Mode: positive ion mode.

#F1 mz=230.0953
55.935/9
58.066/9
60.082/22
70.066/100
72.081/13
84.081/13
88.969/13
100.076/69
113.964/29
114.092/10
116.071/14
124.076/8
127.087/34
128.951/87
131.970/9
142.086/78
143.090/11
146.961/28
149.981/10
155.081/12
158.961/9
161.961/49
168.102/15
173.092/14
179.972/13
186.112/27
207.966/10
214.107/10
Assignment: Tentative composition C9H16N3O2S+. This scan alone may not settle the call. RT = 19 s.
Fragment ions: 58.066: C3H8N+ | 60.082: C3H10N+ | 70.066: C4H8N+ | 72.081: C4H10N+ | 84.081: C5H10N+ | 88.969: C2HO2S+ | 100.076: C5H10NO+ | 113.964: C3NO2S+ | 114.092: C6H12NO+ | 116.071: C5H10NO2+ | 124.076: C7H10NO+ | 127.087: C6H11N2O+ | 142.086: C7H12NO2+ | 155.081: C7H11N2O2+ | 168.102: C9H14NO2+

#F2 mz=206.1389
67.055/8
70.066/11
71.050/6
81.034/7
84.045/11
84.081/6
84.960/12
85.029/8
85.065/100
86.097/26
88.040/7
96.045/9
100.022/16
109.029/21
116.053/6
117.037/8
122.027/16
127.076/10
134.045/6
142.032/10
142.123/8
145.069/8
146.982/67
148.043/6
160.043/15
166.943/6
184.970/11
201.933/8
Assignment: Tentative composition C9H20NO4+. RT = 26 s.
Fragment ions: 67.055: C5H7+ | 70.066: C4H8N+ | 71.050: C4H7O+ | 81.034: C5H5O+ | 84.045: C4H6NO+ | 84.081: C5H10N+ | 85.029: C4H5O2+ | 85.065: C5H9O+ | 86.097: C5H12N+ | 88.040: C3H6NO2+ | 96.045: C5H6NO+ | 109.029: C6H5O2+ | 127.076: C7H11O2+ | 134.045: C4H8NO4+ | 142.123: C8H16NO+

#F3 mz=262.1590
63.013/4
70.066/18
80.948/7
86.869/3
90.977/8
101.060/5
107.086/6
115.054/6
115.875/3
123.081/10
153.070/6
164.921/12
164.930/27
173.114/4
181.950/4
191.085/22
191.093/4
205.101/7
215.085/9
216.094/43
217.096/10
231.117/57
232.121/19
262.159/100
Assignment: [M+H]+ of C19H19N; a weak lead is Norcyclobenzaprine, CNCCC=C1c2ccccc2C=Cc2ccccc21 or something close to it. Class: Dibenzocycloheptenes. RT = 222 s.
Candidates for C19H19N [M+H]+, with the chance of each: Norcyclobenzaprine, CNCCC=C1c2ccccc2C=Cc2ccccc21 (0.34) | CNCC=CC12CC(c3ccccc31)c1ccccc12 (0.10) | CNCCC=C1C=c2ccccc2=Cc2ccccc21 (0.07) | something else (0.49)
Fragment ions: 70.066: C4H8N+ | 107.086: C8H11+ | 115.054: C9H7+ | 153.070: C12H9+ | 191.085: C15H11+ | 205.101: C16H13+ | 216.094: C17H12+• | 231.117: C18H15+ | 262.159: C19H20N+ (precursor)

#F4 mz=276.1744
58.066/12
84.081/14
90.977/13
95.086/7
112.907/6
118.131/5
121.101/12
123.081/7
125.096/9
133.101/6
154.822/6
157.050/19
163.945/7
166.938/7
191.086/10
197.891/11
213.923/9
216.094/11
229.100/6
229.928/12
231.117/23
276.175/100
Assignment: C20H22N+; most likely C20H21N as [M+H]+. No structure assigned. RT = 225 s

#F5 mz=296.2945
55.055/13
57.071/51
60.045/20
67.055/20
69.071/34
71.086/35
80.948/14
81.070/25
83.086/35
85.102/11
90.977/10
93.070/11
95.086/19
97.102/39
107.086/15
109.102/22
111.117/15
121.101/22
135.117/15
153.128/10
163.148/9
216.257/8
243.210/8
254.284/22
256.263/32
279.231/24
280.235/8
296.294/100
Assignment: Tentative composition C19H38NO+. RT = 414 s.
Candidates for C19H37NO [M+H]+, with the chance of each: 1-aminononadec-10-en-2-one, CCCCCCCCC=CCCCCCCCC(=O)CN (0.07) | 9-[(2S,5S)-5-hexylpyrrolidin-2-yl]nonan-2-one, CCCCCCC1CCC(CCCCCCCC(C)=O)N1 (0.03) | something else (0.90)
Fragment ions: 55.055: C4H7+ | 57.071: C4H9+ | 60.045: C2H6NO+ | 67.055: C5H7+ | 69.071: C5H9+ | 71.086: C5H11+ | 81.070: C6H9+ | 83.086: C6H11+ | 85.102: C6H13+ | 93.070: C7H9+ | 95.086: C7H11+ | 97.102: C7H13+ | 107.086: C8H11+ | 109.102: C8H13+ | 111.117: C8H15+ | 121.101: C9H13+ | 135.117: C10H15+ | 153.128: C10H17O+ | 256.263: C16H34NO+ | 296.294: C19H38NO+ (precursor)

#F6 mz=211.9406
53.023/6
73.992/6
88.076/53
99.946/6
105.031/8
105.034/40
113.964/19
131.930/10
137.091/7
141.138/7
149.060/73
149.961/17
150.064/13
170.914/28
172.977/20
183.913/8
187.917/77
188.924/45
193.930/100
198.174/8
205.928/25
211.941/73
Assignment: Likely inorganic or metal-containing ion. RT = 539 s

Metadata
Species: Homo sapiens
Acquired on: Q Exactive
Study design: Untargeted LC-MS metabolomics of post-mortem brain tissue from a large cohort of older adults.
This injection: material: brain tissue
Dataset: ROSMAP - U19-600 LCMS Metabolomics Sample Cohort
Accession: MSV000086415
